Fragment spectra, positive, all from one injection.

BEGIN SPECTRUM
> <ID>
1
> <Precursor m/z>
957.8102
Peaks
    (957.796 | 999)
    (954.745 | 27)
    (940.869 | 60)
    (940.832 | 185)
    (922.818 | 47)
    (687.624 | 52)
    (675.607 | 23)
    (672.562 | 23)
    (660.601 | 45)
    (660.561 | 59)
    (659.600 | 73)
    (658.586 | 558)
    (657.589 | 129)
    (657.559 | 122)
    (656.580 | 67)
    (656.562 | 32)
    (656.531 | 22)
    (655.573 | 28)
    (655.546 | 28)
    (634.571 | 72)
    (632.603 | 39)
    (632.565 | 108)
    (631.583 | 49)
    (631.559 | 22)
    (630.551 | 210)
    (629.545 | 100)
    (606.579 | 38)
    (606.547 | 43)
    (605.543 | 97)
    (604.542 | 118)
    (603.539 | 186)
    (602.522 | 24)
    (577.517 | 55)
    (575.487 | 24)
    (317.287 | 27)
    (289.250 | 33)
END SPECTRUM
Ion C60H109O8+, likely [M+H]+ of C60H108O8; structure open. RT 11.3 min.

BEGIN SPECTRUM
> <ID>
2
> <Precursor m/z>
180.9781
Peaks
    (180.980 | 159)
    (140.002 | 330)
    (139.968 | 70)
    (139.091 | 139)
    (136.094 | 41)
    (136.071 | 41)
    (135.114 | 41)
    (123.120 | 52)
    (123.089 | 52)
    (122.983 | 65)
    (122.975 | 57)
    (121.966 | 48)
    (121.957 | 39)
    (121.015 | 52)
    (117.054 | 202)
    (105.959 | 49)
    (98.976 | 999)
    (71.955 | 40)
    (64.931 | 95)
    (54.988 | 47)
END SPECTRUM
Likely inorganic or metal-containing ion. Confidence 0.80. RT 12.2 min.

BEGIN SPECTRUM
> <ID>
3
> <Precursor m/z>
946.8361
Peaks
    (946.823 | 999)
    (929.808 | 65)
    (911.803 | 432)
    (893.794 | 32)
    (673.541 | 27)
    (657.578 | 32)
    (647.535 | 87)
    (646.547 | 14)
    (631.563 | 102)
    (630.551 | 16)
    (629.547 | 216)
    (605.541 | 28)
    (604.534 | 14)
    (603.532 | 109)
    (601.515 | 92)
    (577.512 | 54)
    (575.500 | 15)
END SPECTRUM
Tentative composition C59H112NO7+. RT 9.8 min.
Fragment ions: 601.515 = C39H69O4+; 603.532 = C39H71O4+; 629.547 = C41H73O4+; 631.563 = C41H75O4+; 657.578 = C43H77O4+; 893.794 = C59H105O5+ (loss of 2 H2O + NH3); 911.803 = C59H107O6+ (loss of H2O + NH3)

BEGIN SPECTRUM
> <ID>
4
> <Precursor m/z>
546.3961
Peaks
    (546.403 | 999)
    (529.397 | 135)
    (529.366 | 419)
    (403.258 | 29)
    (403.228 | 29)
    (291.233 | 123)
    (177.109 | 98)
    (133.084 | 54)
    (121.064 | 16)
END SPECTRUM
Tentative composition C29H56NO8+. RT 12.1 min.

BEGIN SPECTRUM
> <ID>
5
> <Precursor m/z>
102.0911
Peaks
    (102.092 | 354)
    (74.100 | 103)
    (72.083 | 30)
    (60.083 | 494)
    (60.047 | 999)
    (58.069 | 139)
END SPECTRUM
Tentative composition C5H12NO+. RT 11.2 min.

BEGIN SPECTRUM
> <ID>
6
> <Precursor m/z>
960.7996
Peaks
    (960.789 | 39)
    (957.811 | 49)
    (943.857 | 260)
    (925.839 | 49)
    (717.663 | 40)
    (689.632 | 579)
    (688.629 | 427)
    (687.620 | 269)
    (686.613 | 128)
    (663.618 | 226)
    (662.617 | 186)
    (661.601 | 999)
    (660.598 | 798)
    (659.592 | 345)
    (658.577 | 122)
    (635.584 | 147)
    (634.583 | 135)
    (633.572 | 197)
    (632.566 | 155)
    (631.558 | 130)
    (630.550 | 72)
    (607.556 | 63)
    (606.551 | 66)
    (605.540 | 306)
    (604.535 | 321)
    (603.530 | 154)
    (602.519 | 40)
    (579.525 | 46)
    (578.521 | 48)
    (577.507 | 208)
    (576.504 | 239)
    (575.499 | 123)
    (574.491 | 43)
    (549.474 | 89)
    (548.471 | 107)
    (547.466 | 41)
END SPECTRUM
Tentative composition C62H106NO6+. RT 11.1 min.

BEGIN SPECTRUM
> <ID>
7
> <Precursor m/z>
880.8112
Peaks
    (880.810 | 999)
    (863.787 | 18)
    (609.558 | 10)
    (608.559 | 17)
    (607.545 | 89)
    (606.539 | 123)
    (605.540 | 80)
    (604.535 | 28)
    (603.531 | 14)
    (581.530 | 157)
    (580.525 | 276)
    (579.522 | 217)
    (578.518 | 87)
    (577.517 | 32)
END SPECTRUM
Tentative composition C55H108NO6+. The selected precursor is its M+2 isotope peak. RT 10.6 min.

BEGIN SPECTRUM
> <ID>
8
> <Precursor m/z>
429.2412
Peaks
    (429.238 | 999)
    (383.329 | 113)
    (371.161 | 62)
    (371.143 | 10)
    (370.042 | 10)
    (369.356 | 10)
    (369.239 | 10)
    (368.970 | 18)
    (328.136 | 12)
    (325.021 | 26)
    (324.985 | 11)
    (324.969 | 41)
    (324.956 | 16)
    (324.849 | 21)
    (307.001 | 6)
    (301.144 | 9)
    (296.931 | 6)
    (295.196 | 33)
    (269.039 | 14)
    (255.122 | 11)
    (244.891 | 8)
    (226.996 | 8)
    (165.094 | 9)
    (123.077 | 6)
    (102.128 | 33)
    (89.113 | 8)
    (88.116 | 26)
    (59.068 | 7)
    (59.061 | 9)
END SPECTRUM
Low-mass fragments fit 102.128 C6H16N+, 59.061 C2H7N2+. Formula: undetermined. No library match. RT 12.5 min.

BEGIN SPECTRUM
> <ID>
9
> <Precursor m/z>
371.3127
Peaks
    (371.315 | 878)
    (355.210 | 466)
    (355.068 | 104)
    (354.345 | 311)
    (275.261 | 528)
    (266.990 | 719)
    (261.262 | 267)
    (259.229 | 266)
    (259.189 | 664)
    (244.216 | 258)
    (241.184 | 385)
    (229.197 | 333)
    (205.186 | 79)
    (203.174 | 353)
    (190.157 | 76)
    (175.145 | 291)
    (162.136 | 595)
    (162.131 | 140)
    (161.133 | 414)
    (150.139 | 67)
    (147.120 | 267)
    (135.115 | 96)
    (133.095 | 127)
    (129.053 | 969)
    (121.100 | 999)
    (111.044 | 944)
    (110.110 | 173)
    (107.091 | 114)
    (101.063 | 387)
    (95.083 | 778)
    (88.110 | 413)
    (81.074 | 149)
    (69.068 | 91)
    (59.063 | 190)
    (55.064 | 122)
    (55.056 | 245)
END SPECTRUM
Tentative composition C22H43O4+. This scan alone may not settle the call. RT 11.7 min.

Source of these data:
Source: Homo sapiens
Method: positive mode QTOF
Medium: delipidated serum DMEM
Dose: 200 uM
Material: cells
Strain: HuH-7_Lok
Treatment: BSA-oleic acid
Time: 24 hours
Genotype: scrambled control
Project: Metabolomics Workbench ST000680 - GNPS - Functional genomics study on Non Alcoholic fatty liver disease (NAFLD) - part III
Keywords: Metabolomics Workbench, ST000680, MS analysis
